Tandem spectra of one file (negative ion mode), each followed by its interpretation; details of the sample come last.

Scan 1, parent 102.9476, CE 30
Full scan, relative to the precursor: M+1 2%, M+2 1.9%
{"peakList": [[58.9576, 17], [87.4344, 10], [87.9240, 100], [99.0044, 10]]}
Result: Reads as inorganic or metal-containing ion. This scan alone may not settle the call. (p = 0.78). It comes off at 0.1 min.

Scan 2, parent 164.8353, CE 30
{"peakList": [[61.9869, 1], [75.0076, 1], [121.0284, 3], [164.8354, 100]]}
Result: Reads as inorganic or metal-containing ion. This scan alone may not settle the call. (p = 0.78). It comes off at 0.1 min.

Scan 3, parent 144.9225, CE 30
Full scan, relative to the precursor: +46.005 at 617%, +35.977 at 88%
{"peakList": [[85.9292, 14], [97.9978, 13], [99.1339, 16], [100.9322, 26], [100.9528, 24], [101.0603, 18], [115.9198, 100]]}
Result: Reads as inorganic or metal-containing ion. (p = 0.80). It comes off at 0.1 min.

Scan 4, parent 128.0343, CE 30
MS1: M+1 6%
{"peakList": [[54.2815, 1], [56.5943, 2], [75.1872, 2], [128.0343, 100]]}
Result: Best ion formula, uncertain: C5H6NO3-. This scan alone may not settle the call. It comes off at 0.2 min.

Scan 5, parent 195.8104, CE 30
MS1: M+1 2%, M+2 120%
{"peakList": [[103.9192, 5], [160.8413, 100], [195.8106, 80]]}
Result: Reads as inorganic or metal-containing ion. This scan alone may not settle the call. (p = 0.78). It comes off at 0.2 min.

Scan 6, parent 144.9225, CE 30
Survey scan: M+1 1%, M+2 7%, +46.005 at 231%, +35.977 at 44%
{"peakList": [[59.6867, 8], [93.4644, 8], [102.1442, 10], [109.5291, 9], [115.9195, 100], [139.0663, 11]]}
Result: Reads as inorganic or metal-containing ion. This scan alone may not settle the call. (p = 0.78). It comes off at 0.3 min.

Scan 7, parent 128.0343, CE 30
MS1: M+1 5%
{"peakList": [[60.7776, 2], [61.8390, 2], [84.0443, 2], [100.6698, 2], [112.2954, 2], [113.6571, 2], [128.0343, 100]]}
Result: The ion is C5H6NO3-. This scan alone may not settle the call. It comes off at 0.3 min.

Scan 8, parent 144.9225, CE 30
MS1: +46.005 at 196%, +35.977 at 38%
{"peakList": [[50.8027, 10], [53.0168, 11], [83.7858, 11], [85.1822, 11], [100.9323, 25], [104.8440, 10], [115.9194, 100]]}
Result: Reads as inorganic or metal-containing ion. This scan alone may not settle the call. (p = 0.77). It comes off at 0.3 min.

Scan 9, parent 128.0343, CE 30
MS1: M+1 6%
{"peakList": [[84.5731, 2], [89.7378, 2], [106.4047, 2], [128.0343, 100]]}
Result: Best ion formula, uncertain: C5H6NO3-. This scan alone may not settle the call. It comes off at 0.4 min.

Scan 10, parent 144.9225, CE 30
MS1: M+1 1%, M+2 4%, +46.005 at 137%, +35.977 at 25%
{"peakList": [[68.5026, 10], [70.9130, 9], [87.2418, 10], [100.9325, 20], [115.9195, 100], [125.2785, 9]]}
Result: Reads as inorganic or metal-containing ion. This scan alone may not settle the call. (p = 0.78). It comes off at 0.4 min.

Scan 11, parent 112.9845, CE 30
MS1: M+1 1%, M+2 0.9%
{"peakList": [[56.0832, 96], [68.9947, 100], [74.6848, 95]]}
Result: The ion is C2F3O2-. This scan alone may not settle the call. Much of the strong signal is not assigned to this ion. It comes off at 0.4 min.

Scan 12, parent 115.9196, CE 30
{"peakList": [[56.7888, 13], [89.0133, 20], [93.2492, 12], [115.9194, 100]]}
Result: Reads as inorganic or metal-containing ion. This scan alone may not settle the call. (p = 0.77). It comes off at 0.4 min.

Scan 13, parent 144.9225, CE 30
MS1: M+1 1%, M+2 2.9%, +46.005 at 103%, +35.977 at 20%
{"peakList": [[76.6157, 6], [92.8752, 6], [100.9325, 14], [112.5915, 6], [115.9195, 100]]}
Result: Reads as inorganic or metal-containing ion. This scan alone may not settle the call. (p = 0.76). It comes off at 0.4 min.

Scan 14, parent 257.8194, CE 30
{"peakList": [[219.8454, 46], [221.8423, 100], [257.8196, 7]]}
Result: Reads as inorganic or metal-containing ion. This scan alone may not settle the call. (p = 0.78). It comes off at 0.4 min.

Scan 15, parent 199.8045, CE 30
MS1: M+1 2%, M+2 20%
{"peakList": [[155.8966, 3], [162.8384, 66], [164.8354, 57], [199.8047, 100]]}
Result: Reads as inorganic or metal-containing ion. This scan alone may not settle the call. (p = 0.78). It comes off at 0.5 min.

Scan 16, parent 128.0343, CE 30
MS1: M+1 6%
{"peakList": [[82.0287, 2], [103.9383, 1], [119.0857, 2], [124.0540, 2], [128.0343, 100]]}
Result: Best ion formula, uncertain: C5H6NO3-. This scan alone may not settle the call. It comes off at 0.5 min.

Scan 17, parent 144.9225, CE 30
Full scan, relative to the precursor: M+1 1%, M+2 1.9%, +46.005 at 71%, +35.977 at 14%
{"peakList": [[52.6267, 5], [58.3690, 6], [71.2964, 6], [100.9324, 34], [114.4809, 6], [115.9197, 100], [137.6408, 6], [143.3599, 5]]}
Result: Reads as inorganic or metal-containing ion. (p = 0.80). It comes off at 0.5 min.

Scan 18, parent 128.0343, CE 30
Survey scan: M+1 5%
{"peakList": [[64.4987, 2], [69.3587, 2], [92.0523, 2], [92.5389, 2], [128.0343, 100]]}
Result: Best ion formula, uncertain: C5H6NO3-. This scan alone may not settle the call. It comes off at 0.6 min.

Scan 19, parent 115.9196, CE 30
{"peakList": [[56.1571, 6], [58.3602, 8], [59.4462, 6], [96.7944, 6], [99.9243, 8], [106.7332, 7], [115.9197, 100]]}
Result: Reads as inorganic or metal-containing ion. This scan alone may not settle the call. (p = 0.78). It comes off at 0.6 min.

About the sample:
Species: Arabidopsis thaliana
Instrument: Thermo Q Exactive HF hybrid Orbitrap
Preparation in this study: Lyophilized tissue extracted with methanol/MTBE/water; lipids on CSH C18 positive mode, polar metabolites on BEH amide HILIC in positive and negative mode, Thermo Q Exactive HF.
Material: plant tissue
Method: HILIC amide, negative mode
Data set: Arabidopsis Nit1 knockout metabolomics
